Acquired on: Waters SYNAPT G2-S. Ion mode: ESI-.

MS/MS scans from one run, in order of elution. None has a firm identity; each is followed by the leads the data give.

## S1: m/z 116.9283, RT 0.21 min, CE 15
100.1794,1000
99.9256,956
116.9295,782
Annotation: Likely inorganic or metal-containing ion. This scan alone may not settle the call. Estimated probability 0.78.

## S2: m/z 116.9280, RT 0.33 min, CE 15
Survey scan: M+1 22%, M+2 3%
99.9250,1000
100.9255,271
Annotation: Likely inorganic or metal-containing ion. This scan alone may not settle the call. Estimated probability 0.78.

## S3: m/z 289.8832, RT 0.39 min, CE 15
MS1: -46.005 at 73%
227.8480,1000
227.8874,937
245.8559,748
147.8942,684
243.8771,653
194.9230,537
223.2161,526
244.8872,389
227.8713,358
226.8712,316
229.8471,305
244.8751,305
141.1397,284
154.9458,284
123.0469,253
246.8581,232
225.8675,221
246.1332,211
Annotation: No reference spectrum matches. No formula scored well. Neutral losses: CH2O2 to 243.8771, CH2O2 + H2O to 225.8675.

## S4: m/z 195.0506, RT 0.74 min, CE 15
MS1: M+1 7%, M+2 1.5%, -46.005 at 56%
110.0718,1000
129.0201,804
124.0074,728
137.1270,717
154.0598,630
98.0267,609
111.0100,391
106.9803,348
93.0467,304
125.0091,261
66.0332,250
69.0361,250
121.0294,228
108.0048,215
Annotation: Ion formula probably C6H11O7-. This scan alone may not settle the call. Some main peaks are unassigned, so the spectrum may be mixed.

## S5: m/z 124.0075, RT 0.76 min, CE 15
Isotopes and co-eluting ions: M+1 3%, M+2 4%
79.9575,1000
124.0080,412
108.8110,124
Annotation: Likely Taurine, NCCS(=O)(=O)O (C2H7NO3S, [M-H]-). This scan alone may not settle the call. Estimated probability 0.87.
Ranked candidates for C2H7NO3S [M-H]-: Taurine, NCCS(=O)(=O)O (0.87) | other (0.13)

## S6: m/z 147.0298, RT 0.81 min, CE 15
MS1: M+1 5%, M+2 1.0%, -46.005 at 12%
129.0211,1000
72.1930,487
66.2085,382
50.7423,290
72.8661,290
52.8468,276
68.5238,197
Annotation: Ion formula C5H7O5-; adduct and structure open. This scan alone may not settle the call. Some main peaks are unassigned, so the spectrum may be mixed.

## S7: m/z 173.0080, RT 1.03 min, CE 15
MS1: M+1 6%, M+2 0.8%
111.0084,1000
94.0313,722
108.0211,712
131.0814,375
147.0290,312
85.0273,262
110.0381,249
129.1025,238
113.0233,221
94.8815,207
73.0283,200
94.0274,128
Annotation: Ion formula C6H5O6-; adduct and structure open. Another ion of the same compound would help confirm this. Some main peaks are unassigned, so the spectrum may be mixed.

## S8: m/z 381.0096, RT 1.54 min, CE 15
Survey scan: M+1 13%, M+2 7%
125.0250,1000 "C6H5O3-"
301.0537,739
160.0399,360
264.0536,316
204.9818,300 "C6H5O6S-"
113.0247,281 "C5H5O3-"
124.0079,262
302.0577,154
137.0241,134 "C7H5O3-"
123.0111,121 "C3H7O3S-"
183.0648,109 "C9H11O4-"
161.0417,108
152.9198,108
164.0128,106
232.8733,97
263.0288,96
168.0072,95
81.0359,92 "C5H5O-"
Annotation: Likely formula C12H14O12S ([M-H]-, ion C12H13O12S-). This scan alone may not settle the call. Estimated probability 0.83.

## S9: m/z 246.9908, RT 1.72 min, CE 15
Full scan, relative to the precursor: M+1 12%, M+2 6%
154.0269,1000
169.0509,487
136.0164,335
125.0246,153 "C6H5O3-"
167.0345,122 "C8H7O4-"
151.0397,103 "C8H7O3-"
123.0448,99 "C7H7O2-"
137.0247,92 "C7H5O3-"
138.0200,85
166.0147,80
121.0287,42 "C7H5O2-"
108.0217,38
152.0115,36
111.0090,33
155.0307,33
109.0276,30
167.8832,28
170.0522,25
Annotation: Likely formula C8H8O7S ([M-H]-, ion C8H7O7S-). Class: Organic sulfuric acids and derivatives. This scan alone may not settle the call. Estimated probability 0.92.
Ranked candidates for C8H8O7S [M-H]-: 2-[4-hydroxy-3-(sulfooxy)phenyl]acetic acid, O=C(O)Cc1ccc(O)c(OS(=O)(=O)O)c1 (0.16) | other (0.84)

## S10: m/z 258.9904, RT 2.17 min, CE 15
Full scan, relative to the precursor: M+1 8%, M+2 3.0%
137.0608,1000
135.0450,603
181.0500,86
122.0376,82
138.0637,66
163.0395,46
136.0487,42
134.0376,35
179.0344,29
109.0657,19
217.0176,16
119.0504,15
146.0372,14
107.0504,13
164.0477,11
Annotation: Ion formula probably C9H7O7S-. Some main peaks are unassigned, so the spectrum may be mixed.

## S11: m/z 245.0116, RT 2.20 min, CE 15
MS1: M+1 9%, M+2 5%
121.0657,1000 "C8H9O-"
165.0556,841 "C9H9O3- (piece *Oc1cccc(CCC(=O)O)c1)"
119.0501,774 "C8H7O-"
245.0116,221 "C9H9O6S- precursor"
106.0423,149
122.0690,86
166.0585,77
120.0532,75
93.0344,45 "C6H5O-"
107.0453,14
Annotation: Likely 3-(3-Hydroxyphenyl)propionic acid sulfate, O=C(O)CCc1cccc(OS(=O)(=O)O)c1 (C9H10O6S, [M-H]-). Estimated probability 0.82.
Ranked candidates for C9H10O6S [M-H]-: 3-(3-Hydroxyphenyl)propionic acid sulfate, O=C(O)CCc1cccc(OS(=O)(=O)O)c1 (0.82) | other (0.18)

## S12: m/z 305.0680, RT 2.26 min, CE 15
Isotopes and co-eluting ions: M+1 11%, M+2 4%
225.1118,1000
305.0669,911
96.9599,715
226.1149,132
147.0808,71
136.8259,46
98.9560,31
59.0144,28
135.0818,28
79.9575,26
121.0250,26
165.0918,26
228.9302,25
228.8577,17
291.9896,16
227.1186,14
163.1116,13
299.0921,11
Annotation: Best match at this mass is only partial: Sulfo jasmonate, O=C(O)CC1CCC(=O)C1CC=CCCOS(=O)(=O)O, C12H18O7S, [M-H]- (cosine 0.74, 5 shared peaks). Candidate ion formulas, none certain: C12H17O7S- (score 0.39, explains 66%). Neutral losses: SO3 to 225.1118.

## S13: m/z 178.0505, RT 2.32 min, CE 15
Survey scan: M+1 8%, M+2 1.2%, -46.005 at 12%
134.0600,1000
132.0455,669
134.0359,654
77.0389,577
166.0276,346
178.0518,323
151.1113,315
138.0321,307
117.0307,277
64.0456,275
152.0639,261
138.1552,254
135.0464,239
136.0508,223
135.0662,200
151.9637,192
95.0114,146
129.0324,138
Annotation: Ion formula C9H8NO3-; adduct and structure open.

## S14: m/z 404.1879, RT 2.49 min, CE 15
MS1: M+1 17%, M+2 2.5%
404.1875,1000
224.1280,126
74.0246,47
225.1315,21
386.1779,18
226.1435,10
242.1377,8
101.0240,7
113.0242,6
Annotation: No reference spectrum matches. Candidate ion formulas, none certain: C22H27FNO5- (score 0.49, explains 100%); C22H30NO4S- (score 0.12, explains 100%). Neutral losses: H2O to 386.1779.

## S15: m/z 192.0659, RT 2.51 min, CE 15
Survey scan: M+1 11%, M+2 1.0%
74.0250,1000 "C2H4NO2-"
79.9596,344
111.0449,249 "C6H7O2-"
150.0594,239
72.0098,223 "C2H2NO2-"
82.9178,198
148.0154,183
91.0541,173 "C7H7-"
167.0516,157
101.9353,152
109.0312,147
123.0322,142
140.0633,132
96.9646,127
109.0268,127
72.9125,117
94.0287,112 "C5H4NO-"
137.8496,112
Annotation: Ion formula probably C10H10NO3-. Estimated probability 0.68.
Ranked candidates for C10H11NO3 [M-H]-: Phenylacetylglycine, O=C(O)CNC(=O)Cc1ccccc1 (0.10) | other (0.90)
